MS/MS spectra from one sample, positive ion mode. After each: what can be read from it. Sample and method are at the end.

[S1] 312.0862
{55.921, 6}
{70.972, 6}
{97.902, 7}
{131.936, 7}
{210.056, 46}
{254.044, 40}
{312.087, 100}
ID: Ranked ion formulas (unconfirmed): C17H14NO5+ (57% of fragment height). Assuming C17H14NO5+: peaks explained: 254.044 C14H8NO4+, 210.056 C13H8NO2+. Observed at 1.3 min.

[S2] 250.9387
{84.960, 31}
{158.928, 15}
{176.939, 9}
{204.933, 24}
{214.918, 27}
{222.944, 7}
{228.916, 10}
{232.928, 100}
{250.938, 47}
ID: Likely inorganic or metal-containing ion. Observed at 1.6 min.

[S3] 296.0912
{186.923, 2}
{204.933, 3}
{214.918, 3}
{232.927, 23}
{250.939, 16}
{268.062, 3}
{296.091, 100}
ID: Likely inorganic or metal-containing ion. Observed at 2.3 min.

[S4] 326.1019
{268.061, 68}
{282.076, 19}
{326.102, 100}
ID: Ion formula probably C18H16NO5+. Observed at 2.6 min.
Peaks:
  326.102 C18H16NO5+ (precursor)
  282.076 C16H12NO4+
  268.061 C15H10NO4+

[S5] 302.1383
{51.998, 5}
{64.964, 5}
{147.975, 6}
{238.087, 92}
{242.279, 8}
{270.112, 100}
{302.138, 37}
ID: C17H20NO4+; most likely C17H19NO4 as [M+H]+. No structure assigned. Observed at 2.7 min.
Peaks:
  302.138 C17H20NO4+ (precursor)
  270.112 C16H16NO3+
  238.087 C15H12NO2+
Structure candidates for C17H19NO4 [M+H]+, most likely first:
  COC(=O)C1=C(C)NC(C)=C(C(=O)OC)C1c1ccccc1 (0.46)
  dimethyl 2-benzyl-1,5-dimethylpyrrole-3,4-dicarboxylate, COC(=O)c1c(C(=O)OC)c(Cc2ccccc2)n(C)c1C (0.05)
  not listed (0.49)

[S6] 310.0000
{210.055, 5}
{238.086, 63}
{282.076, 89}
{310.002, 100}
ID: Ion formula probably C10H10ClN3NaO3S+. This ion alone may not settle the call. Observed at 2.9 min.

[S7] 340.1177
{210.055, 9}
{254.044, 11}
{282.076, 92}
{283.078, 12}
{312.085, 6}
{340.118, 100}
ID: Ion formula probably C19H18NO5+. Observed at 2.9 min.
Peaks:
  340.118 C19H18NO5+ (precursor)
  312.085 C17H14NO5+
  282.076 C16H12NO4+
  254.044 C14H8NO4+
  210.055 C13H8NO2+

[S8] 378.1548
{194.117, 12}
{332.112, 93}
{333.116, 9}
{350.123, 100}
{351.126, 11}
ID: Ion formula probably C19H24NO7+. Observed at 3.3 min.
Peaks:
  350.123 C17H20NO7+
  332.112 C17H18NO6+
  194.117 C11H16NO2+

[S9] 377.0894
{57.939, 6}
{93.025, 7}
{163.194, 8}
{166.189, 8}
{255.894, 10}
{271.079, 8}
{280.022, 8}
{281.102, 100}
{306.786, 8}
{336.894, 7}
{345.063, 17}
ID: C14H18N4NaO5S+; most likely C14H18N4O5S as [M+Na]+. No structure assigned. This ion alone may not settle the call. Observed at 4.1 min.
Peaks:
  345.063 C13H14N4NaO4S+
  281.102 C13H14N4NaO2+
  271.079 C11H12N4NaO3+

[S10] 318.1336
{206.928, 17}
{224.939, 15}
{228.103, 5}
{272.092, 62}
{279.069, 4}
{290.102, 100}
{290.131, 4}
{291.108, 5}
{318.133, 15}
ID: C17H20NO5+; most likely C17H19NO5 as [M+H]+. No structure assigned. Observed at 4.2 min.
Peaks:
  318.133 C17H20NO5+ (precursor)
  290.102 C15H16NO5+
  272.092 C15H14NO4+
  228.103 C14H14NO2+

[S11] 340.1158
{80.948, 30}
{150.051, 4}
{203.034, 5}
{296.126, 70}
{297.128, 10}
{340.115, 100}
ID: C17H19NNaO5+; most likely C17H19NO5 as [M+Na]+. No structure assigned. This ion alone may not settle the call. Observed at 4.2 min.
Peaks:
  340.115 C17H19NNaO5+ (precursor)
  296.126 C16H19NNaO3+
  203.034 C11H7O4+

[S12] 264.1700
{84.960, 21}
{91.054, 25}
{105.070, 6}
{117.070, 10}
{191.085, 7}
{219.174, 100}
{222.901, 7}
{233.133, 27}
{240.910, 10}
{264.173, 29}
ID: Ranked ion formulas (unconfirmed): C14H22N3O2+ (53% of fragment height). By mass alone: 117.070 C9H9+, 105.070 C8H9+, 91.054 C7H7+. Possible markers: 91.054 (benzyl or tropylium). Observed at 4.3 min.

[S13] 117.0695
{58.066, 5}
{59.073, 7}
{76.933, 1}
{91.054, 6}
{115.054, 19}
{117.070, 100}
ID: The ion is C9H9+. Observed at 4.3 min.

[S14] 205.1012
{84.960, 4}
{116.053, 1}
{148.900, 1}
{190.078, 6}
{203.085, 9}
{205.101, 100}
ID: Ion formula probably C16H13+. Observed at 4.4 min.

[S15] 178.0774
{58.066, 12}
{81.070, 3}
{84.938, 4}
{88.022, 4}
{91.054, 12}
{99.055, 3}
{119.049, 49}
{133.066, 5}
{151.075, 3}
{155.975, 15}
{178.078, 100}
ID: Not annotated. Observed at 4.4 min.

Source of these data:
Species named by the depositors: Mus musculus
Mass spectrometer: Q Exactive
Study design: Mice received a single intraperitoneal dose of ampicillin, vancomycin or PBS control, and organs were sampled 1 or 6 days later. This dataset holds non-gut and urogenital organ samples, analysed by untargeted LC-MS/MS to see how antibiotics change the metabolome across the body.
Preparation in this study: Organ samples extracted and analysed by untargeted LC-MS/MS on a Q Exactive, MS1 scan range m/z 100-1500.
Project: ABX 3D Mouse Plates 22-28
